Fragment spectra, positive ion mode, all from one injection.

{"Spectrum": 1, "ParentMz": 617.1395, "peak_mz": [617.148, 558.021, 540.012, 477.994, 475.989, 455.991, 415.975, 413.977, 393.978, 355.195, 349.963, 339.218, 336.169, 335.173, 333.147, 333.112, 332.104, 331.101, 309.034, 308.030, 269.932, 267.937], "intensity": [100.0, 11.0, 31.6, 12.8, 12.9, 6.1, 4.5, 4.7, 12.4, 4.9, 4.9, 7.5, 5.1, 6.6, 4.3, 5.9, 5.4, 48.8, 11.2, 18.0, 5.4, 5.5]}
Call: [M+Na]+ of C27H30O15; a weak lead is kaempferol-3-O-rutinoside, CC1OC(OCC2OC(Oc3c(-c4ccc(O)cc4)oc4cc(O)cc(O)c4c3=O)C(O)C(O)C2O)C(O)C(O)C1O or something close to it. Likely class: Flavonoids. RT = 83 s.
Structure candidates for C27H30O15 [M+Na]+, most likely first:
kaempferol-3-O-rutinoside, CC1OC(OCC2OC(Oc3c(-c4ccc(O)cc4)oc4cc(O)cc(O)c4c3=O)C(O)C(O)C2O)C(O)C(O)C1O, p=0.65
Kaempferol-7-O-neohesperidoside, CC1OC(OC2C(Oc3c(-c4ccc(O)cc4)oc4cc(O)cc(O)c4c3=O)OC(CO)C(O)C2O)C(O)C(O)C1O, p=0.06
kaempfenol-3-rham(4)-gluc, CC1OC(OC2C(CO)OC(Oc3c(-c4ccc(O)cc4)oc4cc(O)cc(O)c4c3=O)C(O)C2O)C(O)C(O)C1O, p=0.03
something else, p=0.26

{"Spectrum": 2, "ParentMz": 941.2200, "peak_mz": [641.199, 640.195, 639.190, 493.120, 489.059, 331.101, 303.047, 291.084, 177.055], "intensity": [13.8, 19.5, 100.0, 7.6, 9.7, 11.9, 10.5, 8.0, 27.1], "annotation": ["", "", "", "", "", "", "", "", "C10H9O3+"]}
Call: [M+Na]+ of C42H46O23; a weak lead is CC1OC(OCC2OC(Oc3c(-c4ccc(O)c(O)c4)oc4cc(O)cc(O)c4c3=O)C(OC3OC(COC(=O)C=Cc4ccc(O)cc4)C(O)C(O)C3O)C(O)C2O)C(O)C(O)C1O or something close to it. Likely class: Flavonoids. RT = 114 s.
Structure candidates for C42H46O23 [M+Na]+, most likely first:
COc1cc(C=CC(=O)OCC2(O)COC(OC3C(Oc4c(-c5ccc(O)c(O)c5)oc5cc(O)cc(O)c5c4=O)OC(COC4OC(C)C(O)C(O)C4O)C(O)C3O)C2O)ccc1O, p=0.30
CC1OC(OCC2OC(Oc3c(-c4ccc(O)c(O)c4)oc4cc(O)cc(O)c4c3=O)C(OC3OC(COC(=O)C=Cc4ccc(O)cc4)C(O)C(O)C3O)C(O)C2O)C(O)C(O)C1O, p=0.05
Camelliquercetiside B, CC1OC(OCC2OC(Oc3c(-c4ccc(O)c(O)c4)oc4cc(O)cc(O)c4c3=O)C(OC(=O)C=Cc3ccc(O)cc3)C(O)C2O)C(O)C(OC2OC(CO)C(O)C(O)C2O)C1O, p=0.05
something else, p=0.60

{"Spectrum": 3, "ParentMz": 590.3976, "peak_mz": [588.387, 574.379, 573.401, 572.392, 572.351, 571.383, 570.387, 435.277, 435.242, 273.220, 256.215, 255.213, 253.199, 173.128, 161.131, 157.100, 147.117, 140.106, 136.113, 136.102, 134.095, 133.084], "intensity": [57.0, 23.6, 15.3, 36.9, 9.6, 22.0, 36.5, 33.5, 9.8, 19.5, 19.5, 100.0, 17.0, 16.3, 23.4, 8.8, 12.2, 50.4, 19.2, 17.1, 17.3, 8.8], "annotation": ["", "C33H52NO7+ (CH4 lost)", "", "C34H54NO6+ (H2O lost)", "", "", "", "C25H39O6+ (C9H17NO lost)", "C24H35O7+ (C10H21N lost)", "C19H29O+", "", "C19H27+", "", "", "C12H17+", "C12H13+", "C11H15+", "C8H14NO+", "C9H14N+", "", "C9H12N+", ""]}
Call: C34H56NO7+; most likely C34H55NO7 as [M+H]+. No structure assigned. RT = 128 s

{"Spectrum": 4, "ParentMz": 457.1471, "peak_mz": [295.102, 259.081, 241.070, 223.060, 211.061, 199.073, 193.048, 163.059, 146.052, 145.049, 133.049, 128.042, 127.038, 116.041, 115.038, 109.027, 103.037, 99.043, 98.031, 97.027, 85.027], "intensity": [7.3, 7.7, 13.3, 8.1, 3.4, 4.7, 4.9, 19.9, 7.2, 100.0, 19.5, 4.1, 67.2, 3.1, 62.2, 18.3, 3.7, 5.1, 4.1, 55.4, 37.5], "annotation": ["", "", "", "", "", "", "", "C6H11O5+", "", "", "C5H9O4+", "", "", "", "", "", "", "", "", "", ""]}
Call: Tentative composition C22H26NaO9+. This spectrum alone may not be enough to confirm it. RT = 142 s

{"Spectrum": 5, "ParentMz": 607.3052, "peak_mz": [590.312, 589.299, 571.292, 480.212, 466.226, 465.220, 464.215, 462.203, 421.233, 407.222, 406.213, 392.199, 348.205, 346.191, 333.177, 316.051, 315.049, 301.151, 299.138, 293.178, 180.102, 168.101], "intensity": [7.5, 25.6, 6.6, 7.2, 26.1, 68.6, 85.6, 9.8, 16.9, 6.3, 16.4, 7.6, 17.5, 8.8, 9.1, 18.5, 100.0, 30.7, 24.3, 9.6, 13.9, 12.0], "annotation": ["", "C33H41N4O6+ (H2O lost)", "C33H39N4O5+ (2 H2O lost)", "", "", "C30H29N2O3+ (C3H14N2O4 lost)", "C26H30N3O5+ (C7H13NO2 lost)", "", "", "", "C24H28N3O3+", "C23H26N3O3+", "", "C22H24N3O+", "", "", "", "", "", "C18H21N4+", "C10H14NO2+", "C9H14NO2+"]}
Call: C33H43N4O7+; most likely C33H42N4O7 as [M+H]+. No structure assigned. Likely class: Tetrapyrroles and derivatives. RT = 186 s

{"Spectrum": 6, "ParentMz": 411.3551, "peak_mz": [411.359, 251.182, 231.174, 217.161, 213.165, 203.140, 190.126, 189.126, 188.118, 181.117, 181.102, 176.113, 175.111, 174.104, 171.118, 163.113, 150.098, 149.094, 107.083], "intensity": [5.7, 4.6, 4.9, 4.5, 4.4, 20.6, 9.4, 100.0, 5.9, 3.7, 3.6, 3.7, 35.8, 8.3, 3.1, 5.2, 3.7, 67.2, 3.9], "annotation": ["C24H47N2O3+ (precursor)", "", "", "C15H21O+ (C9H26N2O2 lost)", "C16H21+ (C8H26N2O3 lost)", "C9H19N2O3+", "", "C13H17O+", "", "", "", "", "C12H15O+", "", "", "C11H15O+", "", "C10H13O+", ""]}
Call: A weak lead: FA 18:1 amide of lysine, C24H46N2O3, [M+H]+. A better scan would help confirm this. RT = 342 s

{"Spectrum": 7, "ParentMz": 433.3257, "peak_mz": [397.309, 317.181, 290.220, 289.215, 273.220, 271.203, 255.211, 254.196, 253.195, 215.180, 187.150, 177.088, 163.149, 163.116, 162.135, 161.131, 159.115, 151.075, 147.116, 121.096, 109.099, 95.084], "intensity": [4.6, 4.7, 32.3, 88.6, 11.7, 35.6, 20.2, 8.9, 27.2, 4.7, 8.4, 12.3, 8.7, 4.6, 11.0, 100.0, 20.0, 7.3, 10.7, 6.1, 5.2, 4.6], "annotation": ["C27H41O2+ (2 H2O lost)", "", "", "C19H29O2+ (C8H16O2 lost)", "C19H29O+ (C8H16O3 lost)", "C19H27O+ (C8H18O3 lost)", "C19H27+ (C8H18O4 lost)", "", "", "C16H23+", "C14H19+", "", "C12H19+", "", "", "C12H17+", "C12H15+", "C9H11O2+", "C11H15+", "", "", "C7H11+"]}
Call: [M+H]+ of C27H44O4; probably Chlorogenin, CC1CCC2(OC1)OC1CC3C4CC(O)C5CC(O)CCC5(C)C4CCC3(C)C1C2C or a near isomer. Likely class: Prenol lipids. RT = 436 s.
Structure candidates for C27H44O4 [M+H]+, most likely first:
Gitogenin, CC1CCC2(OC1)OC1CC3C4CCC5CC(O)C(O)CC5(C)C4CCC3(C)C1C2C, p=0.30
5beta-spirostan-1beta,3alpha-diol, CC1CCC2(OC1)OC1CC3C4CCC5CC(O)CC(O)C5(C)C4CCC3(C)C1C2C, p=0.09
Digalogenin, CC1CCC2(OC1)OC1C(O)C3C4CCC5CC(O)CCC5(C)C4CCC3(C)C1C2C, p=0.08
CC1CCC2(OC1)OC1CC3C4CCC5C(O)C(O)CCC5(C)C4CCC3(C)C1C2C, p=0.07
Chlorogenin, CC1CCC2(OC1)OC1CC3C4CC(O)C5CC(O)CCC5(C)C4CCC3(C)C1C2C, p=0.06
something else, p=0.40

{"Spectrum": 8, "ParentMz": 600.4061, "peak_mz": [352.240, 303.195, 286.191, 255.174, 237.152, 233.152, 221.152, 211.147, 209.130, 207.137, 203.143, 197.131, 185.132, 183.115, 171.116, 167.106, 165.090, 159.115, 157.100, 145.100, 133.100, 121.100], "intensity": [58.4, 49.5, 23.6, 27.2, 26.8, 45.0, 100.0, 24.0, 24.4, 26.3, 51.7, 29.7, 36.3, 24.9, 36.6, 26.2, 54.6, 34.6, 50.9, 44.1, 24.4, 30.7], "annotation": ["", "C19H27O3+", "", "", "", "C15H21O2+", "C14H21O2+", "", "", "C13H19O2+", "C14H19O+", "", "C14H17+", "", "C13H15+", "C10H15O2+", "C10H13O2+", "C12H15+", "C12H13+", "C11H13+", "C10H13+", "C9H13+"]}
Call: A weak lead: LPC 24:4, C32H58NO7P, [M+H]+. A better scan would help confirm this. RT = 528 s

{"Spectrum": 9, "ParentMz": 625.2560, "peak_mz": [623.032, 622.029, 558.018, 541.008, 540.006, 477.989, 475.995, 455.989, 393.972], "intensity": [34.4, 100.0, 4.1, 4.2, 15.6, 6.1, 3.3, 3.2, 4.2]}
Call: Tentative composition C36H37N2O8+. Some main peaks are unassigned, so the spectrum may be mixed. RT = 544 s

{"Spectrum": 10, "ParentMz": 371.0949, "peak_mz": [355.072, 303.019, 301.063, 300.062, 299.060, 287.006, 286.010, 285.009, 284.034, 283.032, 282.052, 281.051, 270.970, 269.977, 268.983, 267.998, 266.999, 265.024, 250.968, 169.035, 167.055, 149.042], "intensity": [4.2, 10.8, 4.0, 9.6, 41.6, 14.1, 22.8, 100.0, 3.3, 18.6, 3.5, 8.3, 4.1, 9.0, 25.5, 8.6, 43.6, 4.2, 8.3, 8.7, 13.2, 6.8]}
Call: Reads as siloxane background ion. RT = 603 s

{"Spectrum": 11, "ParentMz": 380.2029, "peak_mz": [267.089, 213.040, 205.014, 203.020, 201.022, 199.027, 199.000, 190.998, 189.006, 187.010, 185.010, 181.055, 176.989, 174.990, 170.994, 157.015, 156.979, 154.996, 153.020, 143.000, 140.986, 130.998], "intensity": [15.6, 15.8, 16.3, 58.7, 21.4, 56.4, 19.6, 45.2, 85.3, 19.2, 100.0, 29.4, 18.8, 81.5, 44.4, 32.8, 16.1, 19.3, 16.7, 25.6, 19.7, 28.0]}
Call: Reads as metal adduct ion. RT = 612 s

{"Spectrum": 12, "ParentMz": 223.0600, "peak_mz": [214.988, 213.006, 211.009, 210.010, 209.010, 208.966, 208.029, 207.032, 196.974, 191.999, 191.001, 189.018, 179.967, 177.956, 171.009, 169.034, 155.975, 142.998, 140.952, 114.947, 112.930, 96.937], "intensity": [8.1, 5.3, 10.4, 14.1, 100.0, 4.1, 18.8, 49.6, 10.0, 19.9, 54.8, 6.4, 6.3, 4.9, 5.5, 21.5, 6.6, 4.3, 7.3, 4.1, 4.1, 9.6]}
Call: Composition C11H11O5+; not identified further. Possibly formed in the source. Some main peaks are unassigned, so the spectrum may be mixed. RT = 687 s

{"Spectrum": 13, "ParentMz": 937.5712, "peak_mz": [757.523, 613.486, 595.469, 405.261, 387.249, 337.273, 336.261, 335.257, 333.240, 317.245, 261.220, 259.206, 243.209, 173.132, 163.112, 163.058, 147.119, 145.046, 135.110, 133.102, 121.100, 109.101], "intensity": [5.8, 11.0, 9.2, 7.4, 4.4, 12.0, 27.1, 100.0, 7.6, 3.9, 27.9, 8.2, 4.7, 4.9, 4.1, 5.6, 3.9, 3.8, 4.8, 4.2, 5.4, 3.7], "annotation": ["", "", "", "", "", "C21H37O3+", "", "C21H35O3+", "C21H33O3+", "", "C18H29O+", "C18H27O+", "C18H27+", "C13H17+", "C11H15O+", "C6H11O5+", "", "", "", "C10H13+", "C9H13+", ""]}
Call: Tentative composition C51H86O13P+. Another ion of the same compound would help confirm this. RT = 697 s

{"Spectrum": 14, "ParentMz": 792.5491, "peak_mz": [792.542, 613.479, 585.451, 351.257, 338.287, 337.267, 336.257, 335.264, 329.129, 307.224, 303.173, 277.216, 233.193, 208.116, 189.157, 185.079, 184.072, 179.142, 134.981, 133.099, 133.065, 121.099], "intensity": [9.0, 9.8, 5.3, 13.8, 5.5, 10.5, 6.1, 23.0, 5.7, 28.1, 6.7, 23.2, 8.4, 5.4, 5.9, 7.8, 100.0, 12.6, 5.1, 5.3, 5.1, 6.3], "annotation": ["", "", "", "", "C24H36N+", "", "", "", "", "C19H31O3+", "", "C18H29O2+", "", "C8H18NO5+", "", "C9H13O4+", "C5H15NO4P+", "C12H19O+", "", "", "C9H9O+", ""]}
Call: Tentative composition C45H79NO8P+. RT = 721 s

{"Spectrum": 15, "ParentMz": 736.5228, "peak_mz": [736.533, 734.565, 627.470, 624.430, 574.481, 482.302, 320.257, 304.235, 300.285, 282.278, 277.213, 185.078, 184.071, 151.076, 109.098, 87.042], "intensity": [100.0, 0.6, 1.5, 0.6, 1.1, 1.0, 1.2, 1.1, 0.8, 0.6, 0.5, 0.7, 3.6, 0.5, 0.6, 0.6], "annotation": ["C42H75NO7P+ (precursor)", "", "C36H68O6P+ (C6H7NO lost)", "", "", "C26H45NO5P+", "C20H34NO2+", "", "", "C18H36NO+", "C18H29O2+", "", "C5H15NO4P+", "C9H11O2+", "", "C4H7O2+"]}
Call: Tentative composition C42H75NO7P+. A better scan would help confirm this. RT = 737 s

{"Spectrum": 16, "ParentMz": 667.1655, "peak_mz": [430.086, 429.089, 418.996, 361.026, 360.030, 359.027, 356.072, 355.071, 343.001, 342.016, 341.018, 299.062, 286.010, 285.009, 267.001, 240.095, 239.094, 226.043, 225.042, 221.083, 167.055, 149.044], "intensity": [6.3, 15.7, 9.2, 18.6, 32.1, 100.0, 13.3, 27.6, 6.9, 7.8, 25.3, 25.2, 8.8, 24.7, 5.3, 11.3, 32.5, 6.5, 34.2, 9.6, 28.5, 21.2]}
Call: Reads as siloxane background ion. RT = 756 s

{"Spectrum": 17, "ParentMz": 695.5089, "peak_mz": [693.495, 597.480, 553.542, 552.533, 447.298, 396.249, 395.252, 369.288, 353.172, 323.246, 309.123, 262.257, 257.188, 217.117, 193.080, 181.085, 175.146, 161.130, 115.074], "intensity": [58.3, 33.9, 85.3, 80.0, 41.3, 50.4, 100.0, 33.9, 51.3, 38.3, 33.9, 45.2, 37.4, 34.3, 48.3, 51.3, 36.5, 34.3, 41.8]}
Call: Tentative composition C40H71O9+. Another ion of the same compound would help confirm this. RT = 764 s

{"Spectrum": 18, "ParentMz": 663.4476, "peak_mz": [663.455, 661.444, 609.398, 608.389, 607.393, 553.335, 552.334, 551.326, 551.219, 497.271, 496.268, 495.266, 494.488, 440.205, 439.201, 384.140, 383.142, 351.081, 328.081, 264.268, 252.235, 169.025], "intensity": [7.7, 6.2, 5.9, 6.1, 19.4, 6.1, 25.4, 48.3, 5.5, 10.0, 29.1, 100.0, 6.8, 27.1, 36.6, 5.5, 18.4, 4.8, 5.0, 5.3, 5.4, 6.0], "annotation": ["C42H64O4P+ (precursor)", "", "", "", "C38H56O4P+ (C4H8 lost)", "", "", "C34H48O4P+ (C8H16 lost)", "", "", "", "C30H40O4P+ (C12H24 lost)", "", "", "C26H32O4P+", "", "C22H24O4P+", "", "", "", "", ""]}
Call: Likely Tris(2,4-di-tert-butylphenyl)phosphate, CC(C)(C)c1ccc(OP(=O)(Oc2ccc(C(C)(C)C)cc2C(C)(C)C)Oc2ccc(C(C)(C)C)cc2C(C)(C)C)c(C(C)(C)C)c1 (C42H63O4P, [M+H]+). Likely class: Organic phosphoric acids and derivatives. RT = 792 s.
Structure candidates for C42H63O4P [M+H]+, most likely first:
Tris(2,4-di-tert-butylphenyl)phosphate, CC(C)(C)c1ccc(OP(=O)(Oc2ccc(C(C)(C)C)cc2C(C)(C)C)Oc2ccc(C(C)(C)C)cc2C(C)(C)C)c(C(C)(C)C)c1, p=0.83
something else, p=0.17

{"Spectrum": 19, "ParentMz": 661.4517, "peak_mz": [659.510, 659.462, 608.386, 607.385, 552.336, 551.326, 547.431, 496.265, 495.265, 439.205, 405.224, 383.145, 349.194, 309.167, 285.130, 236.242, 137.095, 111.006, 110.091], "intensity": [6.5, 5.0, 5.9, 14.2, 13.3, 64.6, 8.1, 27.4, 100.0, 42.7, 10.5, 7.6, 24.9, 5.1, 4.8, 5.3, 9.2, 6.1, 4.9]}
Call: Tentative composition C35H65O11+. This spectrum alone may not be enough to confirm it. Some main peaks are unassigned, so the spectrum may be mixed. RT = 794 s

{"Spectrum": 20, "ParentMz": 695.5114, "peak_mz": [693.537, 573.489, 525.240, 353.190, 331.241, 323.253, 322.245, 321.241, 312.265, 311.251, 264.267, 241.194, 221.077, 202.167, 201.165, 190.896, 187.148, 145.102], "intensity": [6.1, 10.2, 8.1, 7.7, 7.3, 6.1, 14.4, 100.0, 6.6, 7.9, 6.7, 6.1, 6.6, 5.9, 9.8, 9.8, 7.2, 8.2], "annotation": ["", "C37H65O4+ (C3H6O5 lost)", "", "C26H25O+", "C25H31+", "", "", "C20H33O3+", "", "", "", "C18H25+", "", "", "C15H21+", "", "C14H19+", "C11H13+"]}
Call: Tentative composition C40H71O9+. Another ion of the same compound would help confirm this. RT = 802 s

{"Spectrum": 21, "ParentMz": 700.5623, "peak_mz": [697.524, 682.571, 573.490, 521.509, 520.508, 313.277, 282.278, 265.269, 264.268, 252.265], "intensity": [5.1, 3.2, 9.4, 5.7, 4.7, 3.0, 15.6, 18.8, 100.0, 11.5], "annotation": ["", "", "C37H65O4+ (C3H13NO4 lost)", "C38H65+ (C2H13NO8 lost)", "C34H66NO2+ (C6H12O6 lost)", "", "C18H36NO+", "", "C18H34N+", ""]}
Call: A weak lead: HexCer 34:1;O2, C40H77NO8, [M+H]+. RT = 804 s

{"Spectrum": 22, "ParentMz": 794.5638, "peak_mz": [615.503, 598.497, 597.482, 521.306, 519.285, 339.284, 338.278, 337.272, 336.257, 335.257, 317.228, 263.242, 261.221, 259.206, 245.221, 243.210, 184.072, 163.143, 161.134, 149.130, 147.114, 107.083], "intensity": [8.8, 9.8, 21.9, 6.6, 9.2, 6.6, 28.8, 83.8, 18.8, 100.0, 6.6, 7.6, 34.2, 14.2, 6.5, 6.0, 29.6, 6.9, 6.8, 13.9, 5.6, 7.9], "annotation": ["", "", "", "", "", "", "", "C21H37O3+", "", "C21H35O3+", "", "", "C18H29O+", "C18H27O+", "", "C18H27+", "C5H15NO4P+", "", "", "", "", ""]}
Call: Tentative composition C45H81NO8P+. RT = 808 s

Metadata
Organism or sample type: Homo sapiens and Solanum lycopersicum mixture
MS platform: maXis
Extract: 70/30 methanol/water, SPE Oasis HLB
Material: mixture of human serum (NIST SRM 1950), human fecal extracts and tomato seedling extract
Serum percent: 0
Project: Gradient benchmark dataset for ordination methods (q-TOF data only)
